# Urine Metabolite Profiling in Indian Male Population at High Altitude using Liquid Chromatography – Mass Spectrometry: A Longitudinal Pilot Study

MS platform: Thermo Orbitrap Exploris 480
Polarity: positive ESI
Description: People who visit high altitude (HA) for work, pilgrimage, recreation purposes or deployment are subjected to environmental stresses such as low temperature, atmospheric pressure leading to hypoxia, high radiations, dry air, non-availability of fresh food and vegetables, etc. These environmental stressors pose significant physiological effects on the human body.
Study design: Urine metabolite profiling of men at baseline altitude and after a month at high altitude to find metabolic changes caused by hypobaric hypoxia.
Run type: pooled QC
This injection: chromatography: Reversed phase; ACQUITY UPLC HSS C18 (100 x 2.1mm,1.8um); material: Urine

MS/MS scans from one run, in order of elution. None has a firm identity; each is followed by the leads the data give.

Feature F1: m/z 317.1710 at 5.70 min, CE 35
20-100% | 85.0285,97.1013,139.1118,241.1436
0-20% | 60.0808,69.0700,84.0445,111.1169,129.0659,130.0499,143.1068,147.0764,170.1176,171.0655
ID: Tentative composition C14H25N2O6+.
Peak formulas, by exact mass: m/z 241.1436 C13H21O4+ loss of CH4N2O2; m/z 171.0655 C8H11O4+; m/z 170.1176 C9H16NO2+; m/z 147.0764 C5H11N2O3+; m/z 143.1068 C8H15O2+; m/z 139.1118 C9H15O+; m/z 130.0499 C5H8NO3+; m/z 129.0659 C5H9N2O2+; m/z 111.1169 C8H15+; m/z 97.1013 C7H13+; m/z 85.0285 C4H5O2+; m/z 84.0445 C4H6NO+; m/z 69.0700 C5H9+; m/z 60.0808 C3H10N+

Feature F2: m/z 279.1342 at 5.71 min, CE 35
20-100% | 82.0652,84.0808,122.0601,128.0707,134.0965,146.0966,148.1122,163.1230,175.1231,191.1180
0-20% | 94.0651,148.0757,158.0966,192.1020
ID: Tentative composition C14H19N2O4+.
Peak formulas, by exact mass: m/z 192.1020 C11H14NO2+ loss of C3H5NO2; m/z 191.1180 C11H15N2O+ loss of C3H4O3; m/z 175.1231 C11H15N2+; m/z 163.1230 C10H15N2+; m/z 158.0966 C11H12N+; m/z 148.1122 C10H14N+; m/z 148.0757 C9H10NO+; m/z 146.0966 C10H12N+; m/z 134.0965 C9H12N+; m/z 128.0707 C6H10NO2+; m/z 122.0601 C7H8NO+; m/z 94.0651 C6H8N+; m/z 84.0808 C5H10N+; m/z 82.0652 C5H8N+

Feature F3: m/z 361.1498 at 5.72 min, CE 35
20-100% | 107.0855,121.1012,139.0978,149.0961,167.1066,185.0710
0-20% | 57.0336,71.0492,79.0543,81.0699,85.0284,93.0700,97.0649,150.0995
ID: Tentative composition C16H25O9+.
Peak formulas, by exact mass: m/z 167.1066 C10H15O2+; m/z 149.0961 C10H13O+; m/z 121.1012 C9H13+; m/z 107.0855 C8H11+; m/z 97.0649 C6H9O+; m/z 93.0700 C7H9+; m/z 85.0284 C4H5O2+; m/z 81.0699 C6H9+; m/z 79.0543 C6H7+; m/z 71.0492 C4H7O+; m/z 57.0336 C3H5O+

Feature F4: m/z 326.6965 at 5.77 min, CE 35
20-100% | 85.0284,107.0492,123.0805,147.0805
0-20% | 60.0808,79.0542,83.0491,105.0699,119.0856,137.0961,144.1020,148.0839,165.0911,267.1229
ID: Low-mass fragments fit 123.0805 C8H11O+, 119.0856 C9H11+, 107.0492 C7H7O+, 105.0699 C8H9+, 85.0284 C4H5O2+, 83.0491 C5H7O+, 79.0542 C6H7+, 60.0808 C3H10N+. Often a marker: 85.0284 (the acylcarnitine marker); isomers are possible.

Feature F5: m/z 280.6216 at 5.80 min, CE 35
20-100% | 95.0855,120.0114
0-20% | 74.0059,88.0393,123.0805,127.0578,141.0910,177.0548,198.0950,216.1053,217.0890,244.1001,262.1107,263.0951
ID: No confident match or formula.

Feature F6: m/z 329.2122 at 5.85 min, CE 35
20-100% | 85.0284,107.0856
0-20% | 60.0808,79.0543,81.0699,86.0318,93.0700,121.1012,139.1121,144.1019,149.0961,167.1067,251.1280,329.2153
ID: Low-mass fragments fit 167.1067 C10H15O2+, 149.0961 C10H13O+, 121.1012 C9H13+, 107.0856 C8H11+, 93.0700 C7H9+, 85.0284 C4H5O2+, 79.0543 C6H7+, 60.0808 C3H10N+. Often a marker: 85.0284 (the acylcarnitine marker); isomers are possible.

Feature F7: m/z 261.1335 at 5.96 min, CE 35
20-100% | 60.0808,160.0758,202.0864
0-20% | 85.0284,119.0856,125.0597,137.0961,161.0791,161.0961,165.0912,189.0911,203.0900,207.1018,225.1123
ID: Composition C12H21O6+; not identified further. Another ion of the same compound would help confirm this. Some main peaks are unassigned, so the spectrum may be mixed. The spectrum may be mixed.

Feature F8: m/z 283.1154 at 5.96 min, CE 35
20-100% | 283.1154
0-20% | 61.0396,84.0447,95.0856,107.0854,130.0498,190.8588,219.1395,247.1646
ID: Composition C12H20NaO6+; not identified further. Another ion of the same compound would help confirm this.

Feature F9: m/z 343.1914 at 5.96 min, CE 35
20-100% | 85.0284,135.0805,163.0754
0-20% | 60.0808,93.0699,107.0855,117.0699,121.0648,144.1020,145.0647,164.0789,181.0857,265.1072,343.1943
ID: Low-mass fragments fit 144.1020 C7H14NO2+, 135.0805 C9H11O+, 121.0648 C8H9O+, 117.0699 C9H9+, 107.0855 C8H11+, 93.0699 C7H9+, 85.0284 C4H5O2+, 60.0808 C3H10N+. Often a marker: 85.0284 (the acylcarnitine marker); isomers are possible.

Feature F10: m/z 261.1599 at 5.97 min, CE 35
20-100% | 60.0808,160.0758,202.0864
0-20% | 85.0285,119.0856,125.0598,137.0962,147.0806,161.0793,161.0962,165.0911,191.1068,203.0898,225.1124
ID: Tentatively COC(=O)C(Cc1c[nH]c2ccccc12)[N+](C)(C)C (C15H21N2O2, [M]+). Likely class: Carboxylic acids and derivatives.
Peak formulas, by exact mass: m/z 202.0864 C12H12NO2+ loss of C3H9N; m/z 191.1068 C12H15O2+ loss of C3H6N2; m/z 165.0911 C10H13O2+ loss of C5H8N2; m/z 161.0962 C11H13O+; m/z 160.0758 C10H10NO+; m/z 147.0806 C10H11O+; m/z 137.0962 C9H13O+; m/z 125.0598 C7H9O2+; m/z 119.0856 C9H11+; m/z 85.0285 C4H5O2+; m/z 60.0808 C3H10N+
Chance of each structure for C15H21N2O2 [M]+: COC(=O)C(Cc1c[nH]c2ccccc12)[N+](C)(C)C, p=68%; something else, p=32%

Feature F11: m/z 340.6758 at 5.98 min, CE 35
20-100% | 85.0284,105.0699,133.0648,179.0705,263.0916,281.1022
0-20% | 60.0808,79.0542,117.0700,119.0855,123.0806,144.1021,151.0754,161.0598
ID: Low-mass fragments fit 123.0806 C8H11O+, 119.0855 C9H11+, 117.0700 C9H9+, 105.0699 C8H9+, 85.0284 C4H5O2+, 79.0542 C6H7+, 60.0808 C3H10N+. Often a marker: 85.0284 (the acylcarnitine marker); isomers are possible.

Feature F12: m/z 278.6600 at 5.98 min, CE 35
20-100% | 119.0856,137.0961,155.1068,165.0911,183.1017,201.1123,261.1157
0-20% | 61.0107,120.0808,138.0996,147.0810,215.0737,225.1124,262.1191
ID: Unknown.

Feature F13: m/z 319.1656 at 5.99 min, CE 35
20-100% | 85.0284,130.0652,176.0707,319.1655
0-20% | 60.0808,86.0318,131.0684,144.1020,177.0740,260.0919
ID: [M+H]+ of C17H22N2O4, probably C[N+](C)(C)CC(CC(=O)[O-])OC(=O)Cc1c[nH]c2ccccc12.
Peak formulas, by exact mass: m/z 319.1655 C17H23N2O4+ (precursor); m/z 260.0919 C14H14NO4+ loss of C3H9N; m/z 176.0707 C10H10NO2+ (piece *OC(=O)Cc1c[nH]c2ccccc12); m/z 144.1020 C7H14NO2+ (piece *C(CC(=O)[O-])C[N+](C)(C)C); m/z 130.0652 C9H8N+ indolylmethyl (quinolinium); m/z 85.0284 C4H5O2+ acylcarnitine marker; m/z 60.0808 C3H10N+ protonated trimethylamine
Chance of each structure for C17H22N2O4 [M+H]+: C[N+](C)(C)CC(CC(=O)[O-])OC(=O)Cc1c[nH]c2ccccc12, p=72%; something else, p=28%

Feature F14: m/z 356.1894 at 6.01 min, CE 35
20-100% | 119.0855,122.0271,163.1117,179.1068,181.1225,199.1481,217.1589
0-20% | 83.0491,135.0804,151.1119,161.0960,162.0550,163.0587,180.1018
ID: Tentative composition C18H30NO4S+. The call may need more than this one scan.
Peak formulas, by exact mass: m/z 217.1589 C15H21O+; m/z 199.1481 C15H19+; m/z 181.1225 C11H17O2+; m/z 180.1018 C10H14NO2+; m/z 179.1068 C11H15O2+; m/z 163.1117 C11H15O+; m/z 163.0587 C10H11S+; m/z 162.0550 C9H8NO2+; m/z 161.0960 C11H13O+; m/z 151.1119 C10H15O+; m/z 135.0804 C9H11O+; m/z 122.0271 C3H8NO2S+; m/z 119.0855 C9H11+; m/z 83.0491 C5H7O+

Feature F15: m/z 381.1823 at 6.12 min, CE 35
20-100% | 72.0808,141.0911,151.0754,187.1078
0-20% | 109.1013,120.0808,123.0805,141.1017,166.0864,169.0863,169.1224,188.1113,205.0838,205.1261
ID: Low-mass fragments fit 169.1224 C10H17O2+, 169.0863 C9H13O3+, 166.0864 C9H12NO2+, 151.0754 C9H11O2+, 141.0911 C8H13O2+, 123.0805 C8H11O+, 120.0808 C8H10N+, 109.1013 C8H13+, 72.0808 C4H10N+. The spectrum may be mixed.

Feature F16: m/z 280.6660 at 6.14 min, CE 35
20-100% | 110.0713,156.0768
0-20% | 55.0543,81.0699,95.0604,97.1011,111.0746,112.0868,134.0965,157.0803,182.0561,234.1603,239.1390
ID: Unassigned.

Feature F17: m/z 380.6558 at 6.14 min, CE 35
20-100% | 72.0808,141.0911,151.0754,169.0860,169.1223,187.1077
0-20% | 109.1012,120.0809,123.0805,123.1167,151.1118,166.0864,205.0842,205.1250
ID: Low-mass fragments fit 169.1223 C10H17O2+, 169.0860 C9H13O3+, 166.0864 C9H12NO2+, 151.1118 C10H15O+, 151.0754 C9H11O2+, 141.0911 C8H13O2+, 123.1167 C9H15+, 123.0805 C8H11O+, 120.0809 C8H10N+, 109.1012 C8H13+, 72.0808 C4H10N+. Often a marker: 120.0809 (phenylalanine immonium); isomers are possible.

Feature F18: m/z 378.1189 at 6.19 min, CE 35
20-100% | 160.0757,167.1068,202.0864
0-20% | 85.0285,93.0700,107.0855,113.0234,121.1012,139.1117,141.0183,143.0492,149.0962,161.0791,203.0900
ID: Tentatively CC(=O)Nc1ccc2ccccc2c1OC1OC(C(=O)O)C(O)C(O)C1O or a related isomer (C18H19NO8, [M+H]+). Likely class: Organooxygen compounds.
Peak formulas, by exact mass: m/z 202.0864 C12H12NO2+; m/z 167.1068 C10H15O2+; m/z 160.0757 C10H10NO+; m/z 149.0962 C10H13O+; m/z 141.0183 C6H5O4+; m/z 139.1117 C9H15O+; m/z 121.1012 C9H13+; m/z 113.0234 C5H5O3+; m/z 107.0855 C8H11+; m/z 93.0700 C7H9+; m/z 85.0285 C4H5O2+
Chance of each structure for C18H19NO8 [M+H]+: CC(=O)Nc1ccc2ccccc2c1OC1OC(C(=O)O)C(O)C(O)C1O, p=40%; CC(=O)Nc1ccc2cc(OC3OC(C(=O)O)C(O)C(O)C3O)ccc2c1, p=8%; something else, p=52%

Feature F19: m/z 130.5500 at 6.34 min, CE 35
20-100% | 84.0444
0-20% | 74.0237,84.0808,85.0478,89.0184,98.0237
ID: No annotation.

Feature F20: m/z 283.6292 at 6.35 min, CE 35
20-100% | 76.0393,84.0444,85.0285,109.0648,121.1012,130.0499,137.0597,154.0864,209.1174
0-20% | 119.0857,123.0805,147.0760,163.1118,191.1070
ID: Low-mass fragments fit 76.0393 C2H6NO2+.

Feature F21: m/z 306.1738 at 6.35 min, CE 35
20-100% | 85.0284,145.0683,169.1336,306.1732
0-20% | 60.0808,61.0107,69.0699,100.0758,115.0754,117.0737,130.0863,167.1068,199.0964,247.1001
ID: Likely formula C14H27NO4S ([M+H]+, ion C14H28NO4S+).
Peak formulas, by exact mass: m/z 306.1732 C14H28NO4S+ (precursor); m/z 247.1001 C11H19O4S+ loss of C3H9N; m/z 199.0964 C10H15O4+; m/z 167.1068 C10H15O2+; m/z 145.0683 C7H13OS+; m/z 130.0863 C6H12NO2+; m/z 117.0737 C6H13S+; m/z 115.0754 C6H11O2+; m/z 100.0758 C5H10NO+; m/z 85.0284 C4H5O2+; m/z 69.0699 C5H9+; m/z 61.0107 C2H5S+; m/z 60.0808 C3H10N+
Chance of each structure for C14H27NO4S [M+H]+: CSCCCCCC(=O)OC(CC(=O)[O-])C[N+](C)(C)C (in silico), p=21%; something else, p=79%

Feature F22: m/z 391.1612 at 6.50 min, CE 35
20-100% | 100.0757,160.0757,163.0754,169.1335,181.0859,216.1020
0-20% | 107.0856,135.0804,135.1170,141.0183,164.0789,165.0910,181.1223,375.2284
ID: Ranked ion formulas (unconfirmed): C18H23N4O6+ (score 0.50, explains 93%). If right, neutral C18H22N4O6, [M+H]+. Under C18H23N4O6+: assigned ions: 216.1020 C13H14NO2+, 181.1223 C11H17O2+, 181.0859 C10H13O3+, 169.1335 C9H17N2O+, 165.0910 C10H13O2+, 163.0754 C10H11O2+, 160.0757 C10H10NO+, 141.0183 C6H5O4+, 135.1170 C10H15+, 135.0804 C9H11O+, 107.0856 C8H11+, 100.0757 C5H10NO+.

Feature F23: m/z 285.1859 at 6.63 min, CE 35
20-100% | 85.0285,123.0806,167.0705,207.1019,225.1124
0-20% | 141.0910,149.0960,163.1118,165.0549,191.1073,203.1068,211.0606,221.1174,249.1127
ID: Low-mass fragments fit 163.1118 C11H15O+, 149.0960 C10H13O+, 141.0910 C8H13O2+, 123.0806 C8H11O+, 85.0285 C4H5O2+.

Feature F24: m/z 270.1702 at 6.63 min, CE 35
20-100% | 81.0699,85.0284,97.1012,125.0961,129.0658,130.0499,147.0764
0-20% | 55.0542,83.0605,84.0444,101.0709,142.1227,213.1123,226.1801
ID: Low-mass fragments fit 142.1227 C8H16NO+, 130.0499 C5H8NO3+, 125.0961 C8H13O+, 97.1012 C7H13+, 85.0284 C4H5O2+, 84.0444 C4H6NO+, 83.0605 C4H7N2+, 81.0699 C6H9+, 55.0542 C4H7+. Often a marker: 84.0444 (glutamate or glutamine fragment); isomers are possible. The spectrum may be mixed.

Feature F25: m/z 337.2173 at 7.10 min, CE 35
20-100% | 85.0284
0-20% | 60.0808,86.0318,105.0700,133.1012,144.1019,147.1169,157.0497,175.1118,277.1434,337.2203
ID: Low-mass fragments fit 147.1169 C11H15+, 133.1012 C10H13+, 85.0284 C4H5O2+, 60.0808 C3H10N+. Often a marker: 85.0284 (the acylcarnitine marker); isomers are possible.

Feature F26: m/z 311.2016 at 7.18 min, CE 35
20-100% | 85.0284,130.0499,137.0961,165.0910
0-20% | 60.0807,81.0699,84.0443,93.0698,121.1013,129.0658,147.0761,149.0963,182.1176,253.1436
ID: Ranked ion formulas (unconfirmed): C21H27O2+ (score 0.11, explains 57%). Low-mass fragments fit 165.0910 C10H13O2+, 137.0961 C9H13O+, 121.1013 C9H13+, 85.0284 C4H5O2+, 84.0443 C4H6NO+, 60.0807 C3H10N+. Often a marker: 85.0284 (the acylcarnitine marker); isomers are possible.

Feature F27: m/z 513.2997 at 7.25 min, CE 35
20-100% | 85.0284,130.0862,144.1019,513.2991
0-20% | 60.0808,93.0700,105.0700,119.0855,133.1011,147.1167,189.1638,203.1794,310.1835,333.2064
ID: Ranked ion formulas (unconfirmed): C26H45N2O6S+ (score 0.71, explains 100%). Under C26H45N2O6S+: fragments: 333.2064 C20H29O4+, 310.1835 C17H28NO2S+, 203.1794 C15H23+, 189.1638 C14H21+, 147.1167 C11H15+, 144.1019 C7H14NO2+, 133.1011 C10H13+, 130.0862 C6H12NO2+, 119.0855 C9H11+, 105.0700 C8H9+, 93.0700 C7H9+, 85.0284 C4H5O2+, 60.0808 C3H10N+.

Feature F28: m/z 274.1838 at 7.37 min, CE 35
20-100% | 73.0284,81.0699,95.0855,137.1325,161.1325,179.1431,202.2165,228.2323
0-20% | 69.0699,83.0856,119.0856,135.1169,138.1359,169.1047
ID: Tentative composition C14H28NO2S+.
Peak formulas, by exact mass: m/z 202.2165 C12H28NO+ loss of C2OS; m/z 179.1431 C12H19O+ loss of C2H9NOS; m/z 169.1047 C10H17S+; m/z 161.1325 C12H17+; m/z 137.1325 C10H17+; m/z 135.1169 C10H15+; m/z 119.0856 C9H11+; m/z 95.0855 C7H11+; m/z 83.0856 C6H11+; m/z 81.0699 C6H9+; m/z 73.0284 C3H5O2+; m/z 69.0699 C5H9+

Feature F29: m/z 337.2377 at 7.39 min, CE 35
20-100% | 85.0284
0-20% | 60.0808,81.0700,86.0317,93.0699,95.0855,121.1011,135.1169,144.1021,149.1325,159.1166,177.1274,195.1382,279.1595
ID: Tentative composition C20H33O4+. The call may need more than this one scan. The spectrum may be mixed.
Peak formulas, by exact mass: m/z 279.1595 C16H23O4+ loss of C4H10; m/z 195.1382 C12H19O2+; m/z 177.1274 C12H17O+; m/z 159.1166 C12H15+; m/z 149.1325 C11H17+; m/z 135.1169 C10H15+; m/z 121.1011 C9H13+; m/z 95.0855 C7H11+; m/z 93.0699 C7H9+; m/z 85.0284 C4H5O2+; m/z 81.0700 C6H9+
